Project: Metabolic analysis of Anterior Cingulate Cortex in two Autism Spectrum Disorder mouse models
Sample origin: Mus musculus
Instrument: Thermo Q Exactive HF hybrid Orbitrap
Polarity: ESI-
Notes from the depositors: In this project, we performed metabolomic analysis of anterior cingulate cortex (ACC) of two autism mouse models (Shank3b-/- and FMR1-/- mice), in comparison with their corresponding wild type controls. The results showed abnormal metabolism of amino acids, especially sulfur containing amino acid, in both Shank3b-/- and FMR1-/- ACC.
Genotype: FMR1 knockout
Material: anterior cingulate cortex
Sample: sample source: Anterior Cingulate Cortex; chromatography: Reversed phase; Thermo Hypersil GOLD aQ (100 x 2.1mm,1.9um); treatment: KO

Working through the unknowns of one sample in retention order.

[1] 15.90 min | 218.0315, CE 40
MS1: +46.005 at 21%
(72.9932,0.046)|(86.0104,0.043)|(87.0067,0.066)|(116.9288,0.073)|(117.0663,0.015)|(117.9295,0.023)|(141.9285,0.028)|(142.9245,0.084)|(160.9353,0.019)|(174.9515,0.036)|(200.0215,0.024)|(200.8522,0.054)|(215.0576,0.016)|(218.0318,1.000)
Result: Likely inorganic or metal-containing ion. A better scan would help confirm this.

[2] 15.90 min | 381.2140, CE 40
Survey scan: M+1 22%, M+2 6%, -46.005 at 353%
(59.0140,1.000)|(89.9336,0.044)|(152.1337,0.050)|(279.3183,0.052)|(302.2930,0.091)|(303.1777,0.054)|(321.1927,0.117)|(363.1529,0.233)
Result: Losses from the precursor: C2H4O2 to 321.1927. Formula candidates: C17H33O9- 0.55. Assuming C17H33O9-: fragments: 321.1927 C15H29O7-, 59.0140 C2H3O2-.

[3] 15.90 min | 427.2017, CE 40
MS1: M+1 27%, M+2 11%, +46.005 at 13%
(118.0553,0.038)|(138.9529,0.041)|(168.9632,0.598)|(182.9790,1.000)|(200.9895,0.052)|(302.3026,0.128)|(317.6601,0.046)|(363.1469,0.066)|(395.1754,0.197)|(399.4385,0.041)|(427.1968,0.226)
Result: Losses from the precursor: CH4O to 395.1754. Formula candidates: C18H35O9S- 0.19.

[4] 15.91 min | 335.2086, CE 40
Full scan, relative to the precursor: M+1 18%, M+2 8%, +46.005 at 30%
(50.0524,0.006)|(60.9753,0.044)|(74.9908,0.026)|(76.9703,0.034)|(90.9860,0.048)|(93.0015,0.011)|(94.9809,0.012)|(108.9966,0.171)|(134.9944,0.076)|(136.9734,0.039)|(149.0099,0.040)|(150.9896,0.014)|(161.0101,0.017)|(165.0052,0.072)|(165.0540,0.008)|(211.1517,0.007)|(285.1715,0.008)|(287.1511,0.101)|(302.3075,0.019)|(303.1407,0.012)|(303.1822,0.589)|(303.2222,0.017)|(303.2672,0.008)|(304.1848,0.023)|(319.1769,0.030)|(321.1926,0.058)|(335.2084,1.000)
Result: Losses from the precursor: CH4O to 303.1822. Formula candidates: C16H31O7- 0.90. Top candidate: [M-H]- of C16H32O7. Assuming C16H31O7-: fragments: 321.1926 C15H29O7-, 319.1769 C15H27O7-, 303.1822 C15H27O6-, 287.1511 C14H23O6-, 165.0052 C4H5O7-, 149.0099 C4H5O6-, 136.9734 C2HO7-, 134.9944 C3H3O6-.

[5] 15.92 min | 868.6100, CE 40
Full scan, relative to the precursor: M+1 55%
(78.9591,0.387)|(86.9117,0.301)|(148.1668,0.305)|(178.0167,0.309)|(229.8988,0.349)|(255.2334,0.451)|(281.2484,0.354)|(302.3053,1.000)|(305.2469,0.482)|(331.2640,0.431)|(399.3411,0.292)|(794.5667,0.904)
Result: Ion formula C48H87NO10P-; adduct and structure open.

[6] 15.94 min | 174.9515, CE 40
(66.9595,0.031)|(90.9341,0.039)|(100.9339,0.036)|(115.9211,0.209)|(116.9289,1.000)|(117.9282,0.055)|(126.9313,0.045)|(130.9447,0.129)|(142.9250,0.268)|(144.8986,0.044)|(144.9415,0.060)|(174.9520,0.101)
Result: Likely inorganic or metal-containing ion.

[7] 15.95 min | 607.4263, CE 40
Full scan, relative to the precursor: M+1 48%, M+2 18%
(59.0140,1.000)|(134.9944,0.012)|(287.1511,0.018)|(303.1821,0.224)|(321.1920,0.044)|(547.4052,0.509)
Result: Losses from the precursor: C2H4O2 to 547.4052. Formula candidates: C32H65O6P2- 0.30; C32H63O8S- 0.12.

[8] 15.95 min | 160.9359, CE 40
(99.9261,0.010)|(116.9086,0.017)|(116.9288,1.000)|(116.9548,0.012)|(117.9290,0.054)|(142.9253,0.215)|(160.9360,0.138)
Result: Likely inorganic or metal-containing ion.

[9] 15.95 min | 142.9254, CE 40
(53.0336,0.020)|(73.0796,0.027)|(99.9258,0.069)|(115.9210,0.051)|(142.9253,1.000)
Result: Best ion formula, uncertain: C3BrN2-. A better scan would help confirm this.

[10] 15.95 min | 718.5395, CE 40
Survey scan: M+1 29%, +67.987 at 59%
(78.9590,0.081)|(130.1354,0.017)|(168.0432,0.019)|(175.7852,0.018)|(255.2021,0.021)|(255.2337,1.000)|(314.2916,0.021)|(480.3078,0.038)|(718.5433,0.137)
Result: Likely the lipid PE 34:0 (C39H78NO8P, [M-H]-).
Assigned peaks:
- m/z 718.5433 precursor
- m/z 255.2337 C16H31O2-
- m/z 78.9590 O3P-

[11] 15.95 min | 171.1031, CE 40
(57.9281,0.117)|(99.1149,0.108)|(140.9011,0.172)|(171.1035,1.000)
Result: Ion formula C9H15O3-; adduct and structure open. The spectrum may be mixed.

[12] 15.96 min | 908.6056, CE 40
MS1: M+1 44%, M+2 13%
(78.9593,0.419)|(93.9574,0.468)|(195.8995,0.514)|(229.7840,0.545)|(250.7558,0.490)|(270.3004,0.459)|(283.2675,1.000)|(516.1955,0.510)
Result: Ion formula C50H87NO11P-; adduct and structure open. A better scan would help confirm this. Some main peaks are unassigned, so the spectrum may be mixed.

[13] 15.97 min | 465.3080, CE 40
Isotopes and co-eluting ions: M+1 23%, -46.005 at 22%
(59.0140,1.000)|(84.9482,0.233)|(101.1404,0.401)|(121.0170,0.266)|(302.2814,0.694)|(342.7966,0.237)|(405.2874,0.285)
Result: Losses from the precursor: C2H4O2 to 405.2874.

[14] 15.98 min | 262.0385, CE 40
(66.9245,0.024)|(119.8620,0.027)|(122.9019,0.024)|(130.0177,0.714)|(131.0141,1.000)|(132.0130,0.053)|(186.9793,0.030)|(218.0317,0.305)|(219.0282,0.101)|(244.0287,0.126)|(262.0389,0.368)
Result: Likely metal adduct ion.

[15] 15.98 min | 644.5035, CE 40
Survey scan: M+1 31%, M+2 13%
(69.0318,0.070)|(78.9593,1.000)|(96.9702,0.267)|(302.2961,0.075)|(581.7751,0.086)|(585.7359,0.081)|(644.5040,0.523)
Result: C36H71NO6P-; most likely C36H72NO6P as [M-H]-. No structure assigned. Class: Sphingolipids.
Assigned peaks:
- m/z 644.5040 precursor
- m/z 96.9702 H2O4P-
- m/z 78.9593 O3P-

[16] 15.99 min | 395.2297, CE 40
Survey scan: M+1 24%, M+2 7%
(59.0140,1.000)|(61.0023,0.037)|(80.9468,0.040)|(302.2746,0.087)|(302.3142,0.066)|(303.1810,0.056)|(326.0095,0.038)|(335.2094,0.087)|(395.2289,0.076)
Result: Formula candidates: C18H35O9- 0.80. Assuming C18H35O9-: fragment formulas: 335.2094 C16H31O7-, 59.0140 C2H3O2-.

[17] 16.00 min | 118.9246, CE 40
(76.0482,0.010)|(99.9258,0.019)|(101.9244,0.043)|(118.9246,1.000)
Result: Likely inorganic or metal-containing ion.

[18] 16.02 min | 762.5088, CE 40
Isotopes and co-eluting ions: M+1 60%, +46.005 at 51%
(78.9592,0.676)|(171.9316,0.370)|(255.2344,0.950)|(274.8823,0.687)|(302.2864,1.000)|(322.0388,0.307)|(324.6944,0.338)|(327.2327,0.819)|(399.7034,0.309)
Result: C43H73NO8P-; most likely C43H74NO8P as [M-H]-. No structure assigned.

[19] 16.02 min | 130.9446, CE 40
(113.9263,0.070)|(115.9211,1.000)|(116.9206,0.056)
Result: Likely inorganic or metal-containing ion.
